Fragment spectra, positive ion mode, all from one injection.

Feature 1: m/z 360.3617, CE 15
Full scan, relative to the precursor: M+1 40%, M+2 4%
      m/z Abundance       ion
 360.3666        54 C25H46N+ precursor
 309.2379        10
 281.1376         8
 270.3151        16 C18H40N+ (loss of C7H6)
 269.3035        28
 268.2994       100 C18H38N+ (loss of C7H8)
 230.1601        11
 204.0378         8
 198.1137        11
 158.0972        12
 153.1043        12
 149.0257         9
 136.0769         9
 112.0741        11
Assignment: Tentatively Cetalkonium, CCCCCCCCCCCCCCCC[N+](C)(C)Cc1ccccc1 or a related isomer (C25H46N, [M]+). Class: Benzene and substituted derivatives. RT = 532 s.
Candidates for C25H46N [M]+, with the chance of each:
  Cetalkonium, CCCCCCCCCCCCCCCC[N+](C)(C)Cc1ccccc1: 56%
  benzyl-diethyl-tetradecylazanium, CCCCCCCCCCCCCC[N+](CC)(CC)Cc1ccccc1: 4%
  benzyl(trihexyl)azanium, CCCCCC[N+](CCCCCC)(CCCCCC)Cc1ccccc1: 3%
  something else: 37%

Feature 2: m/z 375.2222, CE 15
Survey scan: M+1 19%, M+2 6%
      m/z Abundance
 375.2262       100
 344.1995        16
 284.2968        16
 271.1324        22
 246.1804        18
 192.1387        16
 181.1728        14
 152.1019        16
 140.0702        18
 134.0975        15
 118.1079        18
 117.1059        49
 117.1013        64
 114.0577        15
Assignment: Neutral losses: C5H7NO3 to 246.1804. Fragments with one fitting formula: 140.0702 C7H10NO2+. No formula scored well. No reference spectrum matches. RT = 529 s

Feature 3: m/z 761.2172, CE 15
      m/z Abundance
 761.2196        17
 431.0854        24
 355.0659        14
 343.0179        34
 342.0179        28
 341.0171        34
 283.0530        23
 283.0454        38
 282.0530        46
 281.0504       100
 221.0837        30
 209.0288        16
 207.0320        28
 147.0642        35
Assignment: Reads as siloxane background ion. This scan alone may not settle the call. The spectrum may be mixed. RT = 557 s

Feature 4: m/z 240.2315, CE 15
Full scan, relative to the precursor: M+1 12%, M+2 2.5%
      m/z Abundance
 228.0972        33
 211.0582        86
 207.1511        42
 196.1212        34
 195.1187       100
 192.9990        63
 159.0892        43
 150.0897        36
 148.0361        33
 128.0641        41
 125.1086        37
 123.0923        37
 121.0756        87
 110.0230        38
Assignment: No formula scored well. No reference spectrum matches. RT = 553 s

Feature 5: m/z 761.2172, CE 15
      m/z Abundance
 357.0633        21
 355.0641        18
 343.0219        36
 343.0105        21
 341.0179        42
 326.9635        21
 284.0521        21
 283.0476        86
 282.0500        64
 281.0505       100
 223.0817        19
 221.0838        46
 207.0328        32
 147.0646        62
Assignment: Reads as siloxane background ion. This scan alone may not settle the call. The spectrum may be mixed. RT = 523 s

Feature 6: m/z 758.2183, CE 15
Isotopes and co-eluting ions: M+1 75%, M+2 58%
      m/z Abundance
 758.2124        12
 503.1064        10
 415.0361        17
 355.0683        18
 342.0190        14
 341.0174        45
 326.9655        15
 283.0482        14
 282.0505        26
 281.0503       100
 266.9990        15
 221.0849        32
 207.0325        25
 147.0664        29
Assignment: Fragments with one fitting formula: 147.0664 C7H7N4+. No formula scored well. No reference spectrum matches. RT = 584 s

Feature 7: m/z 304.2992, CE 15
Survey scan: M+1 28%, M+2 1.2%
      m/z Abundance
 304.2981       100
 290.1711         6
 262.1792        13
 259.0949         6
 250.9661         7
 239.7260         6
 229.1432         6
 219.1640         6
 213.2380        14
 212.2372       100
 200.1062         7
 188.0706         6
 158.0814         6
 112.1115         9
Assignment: Fragments with one fitting formula: 112.1115 C7H14N+. Ranked ion formulas (unconfirmed): C21H38N+ (score 0.18, explains 22%). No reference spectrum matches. RT = 543 s

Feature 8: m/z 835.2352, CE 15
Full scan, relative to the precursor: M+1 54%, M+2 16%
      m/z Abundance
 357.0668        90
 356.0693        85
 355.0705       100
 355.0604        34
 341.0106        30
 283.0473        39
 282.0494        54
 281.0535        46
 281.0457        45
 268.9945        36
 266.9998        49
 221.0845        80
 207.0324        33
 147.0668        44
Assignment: Fragments with one fitting formula: 147.0668 C7H7N4+. No formula scored well. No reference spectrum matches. RT = 561 s

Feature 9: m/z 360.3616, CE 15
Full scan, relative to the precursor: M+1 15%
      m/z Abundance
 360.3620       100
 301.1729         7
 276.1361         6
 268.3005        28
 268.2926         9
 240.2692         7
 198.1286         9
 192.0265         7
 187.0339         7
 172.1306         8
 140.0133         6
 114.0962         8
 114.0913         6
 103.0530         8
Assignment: Tentatively Cetalkonium, CCCCCCCCCCCCCCCC[N+](C)(C)Cc1ccccc1 or a related isomer (C25H46N, [M]+). RT = 582 s

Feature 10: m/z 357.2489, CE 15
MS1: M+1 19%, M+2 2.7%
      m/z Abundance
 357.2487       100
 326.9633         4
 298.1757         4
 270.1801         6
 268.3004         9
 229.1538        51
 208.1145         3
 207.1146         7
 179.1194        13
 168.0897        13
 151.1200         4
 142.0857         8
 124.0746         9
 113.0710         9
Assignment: Fragments with one fitting formula: 113.0710 C5H9N2O+. No formula scored well. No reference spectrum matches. RT = 572 s

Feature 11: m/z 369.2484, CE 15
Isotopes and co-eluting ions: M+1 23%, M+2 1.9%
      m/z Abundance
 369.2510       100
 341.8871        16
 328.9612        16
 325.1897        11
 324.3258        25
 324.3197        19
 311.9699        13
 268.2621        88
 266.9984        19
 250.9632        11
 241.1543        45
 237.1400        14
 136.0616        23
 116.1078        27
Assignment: Fragments with one fitting formula: 136.0616 C5H6N5+. Commonly read as 136.0616 (protonated adenine), though other structures fit. No formula scored well. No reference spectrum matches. RT = 573 s

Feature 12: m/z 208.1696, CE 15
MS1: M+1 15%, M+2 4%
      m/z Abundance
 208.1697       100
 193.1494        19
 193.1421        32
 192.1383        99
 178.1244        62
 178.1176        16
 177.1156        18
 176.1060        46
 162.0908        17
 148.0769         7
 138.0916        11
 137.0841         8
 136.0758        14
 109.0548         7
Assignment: Tentative composition C13H22NO+. This scan alone may not settle the call. RT = 579 s

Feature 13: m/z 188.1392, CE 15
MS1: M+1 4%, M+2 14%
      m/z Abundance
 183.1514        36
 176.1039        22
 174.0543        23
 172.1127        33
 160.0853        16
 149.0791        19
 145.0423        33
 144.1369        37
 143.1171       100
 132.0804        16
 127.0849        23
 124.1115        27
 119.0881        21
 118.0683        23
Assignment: Neutral losses: CH3NO to 143.1171. No formula scored well. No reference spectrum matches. RT = 562 s

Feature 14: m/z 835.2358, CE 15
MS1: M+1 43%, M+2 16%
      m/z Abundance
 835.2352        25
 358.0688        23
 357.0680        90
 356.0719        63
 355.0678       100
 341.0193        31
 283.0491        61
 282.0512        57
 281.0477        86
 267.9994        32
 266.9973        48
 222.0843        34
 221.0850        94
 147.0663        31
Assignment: Fragments with one fitting formula: 147.0663 C7H7N4+. No formula scored well. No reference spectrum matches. RT = 578 s

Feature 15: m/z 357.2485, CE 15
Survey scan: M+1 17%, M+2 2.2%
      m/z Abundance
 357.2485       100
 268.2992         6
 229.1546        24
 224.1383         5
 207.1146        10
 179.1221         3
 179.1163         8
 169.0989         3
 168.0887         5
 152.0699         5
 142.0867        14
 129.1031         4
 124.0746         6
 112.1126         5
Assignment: Fragments with one fitting formula: 142.0867 C7H12NO2+, 112.1126 C7H14N+. No formula scored well. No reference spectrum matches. RT = 555 s

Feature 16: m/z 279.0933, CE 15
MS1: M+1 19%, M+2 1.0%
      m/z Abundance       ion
 279.0935        29 C18H16OP+ precursor
 248.9909         7
 202.0512         6
 202.0453         7
 201.0459       100 C12H10OP+ (loss of C6H6)
 183.0337         4
 173.0529         8
 173.0464         3
 171.0367         6
 129.0731         3
 128.0621         5
Assignment: [M+H]+ of C18H15OP; best candidate, uncertain: Triphenylphosphine oxide, O=P(c1ccccc1)(c1ccccc1)c1ccccc1. Class: Benzene and substituted derivatives. This scan alone may not settle the call. RT = 531 s.
Candidates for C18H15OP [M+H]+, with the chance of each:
  Triphenylphosphine oxide, O=P(c1ccccc1)(c1ccccc1)c1ccccc1: 69%
  something else: 31%

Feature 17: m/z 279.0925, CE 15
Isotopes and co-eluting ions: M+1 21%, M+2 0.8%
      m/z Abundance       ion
 279.0938        36 C18H16OP+ precursor
 248.9889         4
 202.0487        14
 201.0461       100 C12H10OP+ (loss of C6H6)
 173.0499        11
 171.0366         5
 152.0623         4
 129.0668         4
 128.0644         5
Assignment: [M+H]+ of C18H15OP; best candidate, uncertain: Triphenylphosphine oxide, O=P(c1ccccc1)(c1ccccc1)c1ccccc1. Class: Benzene and substituted derivatives. This scan alone may not settle the call. RT = 564 s.
Candidates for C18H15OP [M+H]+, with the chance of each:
  Triphenylphosphine oxide, O=P(c1ccccc1)(c1ccccc1)c1ccccc1: 70%
  something else: 30%

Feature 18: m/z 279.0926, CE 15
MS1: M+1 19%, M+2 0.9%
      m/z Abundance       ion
 279.0916        38 C18H16OP+ precursor
 249.9915         4
 248.9827         3
 202.0488        14
 201.0465       100 C12H10OP+ (loss of C6H6)
 173.0508         9
 171.0396         7
 171.0334         4
 154.0766         7
 153.0715         4
 149.1031         4
 129.0712         3
 128.0593         5
Assignment: Triphenylphosphine oxide, O=P(c1ccccc1)(c1ccccc1)c1ccccc1; C18H15OP, [M+H]+. No standard was run. Class: Benzene and substituted derivatives. This scan alone may not settle the call. RT = 581 s.
Candidates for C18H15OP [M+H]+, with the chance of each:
  Triphenylphosphine oxide, O=P(c1ccccc1)(c1ccccc1)c1ccccc1: 93%
  something else: 7%

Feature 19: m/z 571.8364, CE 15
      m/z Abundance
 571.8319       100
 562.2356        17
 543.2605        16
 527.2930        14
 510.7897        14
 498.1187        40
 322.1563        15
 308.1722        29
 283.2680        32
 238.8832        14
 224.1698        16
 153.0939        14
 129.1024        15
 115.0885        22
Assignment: Fragments with one fitting formula: 129.1024 C6H13N2O+. No formula scored well. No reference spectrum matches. The spectrum may be mixed. RT = 567 s

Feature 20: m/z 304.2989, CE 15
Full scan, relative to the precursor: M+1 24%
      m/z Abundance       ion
 304.2998        98 C21H38N+ precursor
 290.1716         9
 272.1670        10
 271.1937        10
 262.1818        15
 262.1752        11
 239.2807         6
 234.1114         8
 213.2372        17
 212.2372       100 C14H30N+ (loss of C7H8)
 206.1209        12
 198.1116         8
 134.0747         7
 111.1212         7
Assignment: Tentatively Benzododecinium, CCCCCCCCCCCC[N+](C)(C)Cc1ccccc1 or a related isomer (C21H38N, [M]+). Class: Benzene and substituted derivatives. RT = 592 s.
Candidates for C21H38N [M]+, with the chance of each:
  Benzododecinium, CCCCCCCCCCCC[N+](C)(C)Cc1ccccc1: 56%
  something else: 44%

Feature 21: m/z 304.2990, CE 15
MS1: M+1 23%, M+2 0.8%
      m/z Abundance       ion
 304.2984        85 C21H38N+ precursor
 290.1725         6
 262.1818        31
 250.9674         9
 250.9596         8
 225.1316         6
 218.1551        10
 214.1088         6
 213.2405        19
 212.2379       100 C14H30N+ (loss of C7H8)
 158.0805         8
 121.0772         6
 112.1117        11 C7H14N+ (loss of C14H24)
 112.0752         6
Assignment: Tentatively Benzododecinium, CCCCCCCCCCCC[N+](C)(C)Cc1ccccc1 or a related isomer (C21H38N, [M]+). Class: Benzene and substituted derivatives. RT = 576 s.
Candidates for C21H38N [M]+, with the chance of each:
  Benzododecinium, CCCCCCCCCCCC[N+](C)(C)Cc1ccccc1: 56%
  something else: 44%

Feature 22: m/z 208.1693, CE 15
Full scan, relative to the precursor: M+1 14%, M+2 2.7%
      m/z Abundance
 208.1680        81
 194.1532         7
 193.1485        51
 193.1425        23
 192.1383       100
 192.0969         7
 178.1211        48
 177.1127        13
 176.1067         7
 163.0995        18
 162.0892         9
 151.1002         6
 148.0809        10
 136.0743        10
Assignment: Tentative composition C13H22NO+. This scan alone may not settle the call. RT = 561 s

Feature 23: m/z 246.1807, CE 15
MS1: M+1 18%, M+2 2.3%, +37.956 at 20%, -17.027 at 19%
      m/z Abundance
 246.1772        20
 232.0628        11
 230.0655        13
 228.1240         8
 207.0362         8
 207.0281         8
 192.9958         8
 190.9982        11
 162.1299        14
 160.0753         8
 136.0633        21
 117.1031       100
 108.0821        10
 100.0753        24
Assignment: Fragments with one fitting formula: 100.0753 C5H10NO+. No formula scored well. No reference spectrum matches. RT = 535 s

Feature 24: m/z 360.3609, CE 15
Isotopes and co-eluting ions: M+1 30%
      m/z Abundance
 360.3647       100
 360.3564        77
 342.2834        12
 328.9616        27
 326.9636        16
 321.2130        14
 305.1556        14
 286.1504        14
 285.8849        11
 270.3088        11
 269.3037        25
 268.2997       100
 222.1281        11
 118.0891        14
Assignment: Tentative composition C25H46N+. This scan alone may not settle the call. RT = 566 s

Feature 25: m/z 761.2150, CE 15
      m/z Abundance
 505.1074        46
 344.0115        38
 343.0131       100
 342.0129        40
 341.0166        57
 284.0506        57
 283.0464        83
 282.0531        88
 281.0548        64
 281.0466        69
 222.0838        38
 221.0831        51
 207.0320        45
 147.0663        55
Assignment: Fragments with one fitting formula: 147.0663 C7H7N4+. No formula scored well. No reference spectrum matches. The spectrum may be mixed. RT = 572 s

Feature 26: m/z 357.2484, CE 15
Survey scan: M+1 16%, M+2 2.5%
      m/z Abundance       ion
 357.2495       100 C17H33N4O4+ precursor
 298.1779         4
 268.2986         6
 230.1581         5
 229.1538        41 C11H21N2O3+ (loss of C6H12N2O)
 207.1184         3
 207.1103         3
 179.1166        14
 168.0860         4
 165.0672         3
 156.1016         3 C8H14NO2+
 142.0863        13 C7H12NO2+
 130.0861         3 C6H12NO2+
 124.0758         9 C7H10NO+
Assignment: Tentative composition C17H33N4O4+. RT = 522 s

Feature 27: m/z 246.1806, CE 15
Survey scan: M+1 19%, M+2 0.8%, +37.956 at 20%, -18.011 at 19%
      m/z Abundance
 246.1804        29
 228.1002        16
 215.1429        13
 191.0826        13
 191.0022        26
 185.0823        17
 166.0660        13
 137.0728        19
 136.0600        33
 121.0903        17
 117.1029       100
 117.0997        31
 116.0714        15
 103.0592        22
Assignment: No formula scored well. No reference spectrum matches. RT = 586 s

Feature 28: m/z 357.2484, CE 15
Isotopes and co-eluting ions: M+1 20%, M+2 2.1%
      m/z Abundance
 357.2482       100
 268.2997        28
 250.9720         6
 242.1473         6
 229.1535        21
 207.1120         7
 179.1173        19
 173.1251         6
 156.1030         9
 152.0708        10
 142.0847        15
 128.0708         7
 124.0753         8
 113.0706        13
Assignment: Fragments with one fitting formula: 152.0708 C8H10NO2+, 128.0708 C6H10NO2+, 124.0753 C7H10NO+, 113.0706 C5H9N2O+. No formula scored well. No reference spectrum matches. RT = 588 s

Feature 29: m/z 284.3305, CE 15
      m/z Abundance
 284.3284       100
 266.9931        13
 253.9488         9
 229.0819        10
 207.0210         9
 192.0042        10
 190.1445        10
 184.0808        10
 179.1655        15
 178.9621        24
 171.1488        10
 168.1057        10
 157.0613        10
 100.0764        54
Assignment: Tentative composition C19H42N+. The spectrum may be mixed. RT = 524 s

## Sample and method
Acquired on: Waters SYNAPT G2-S
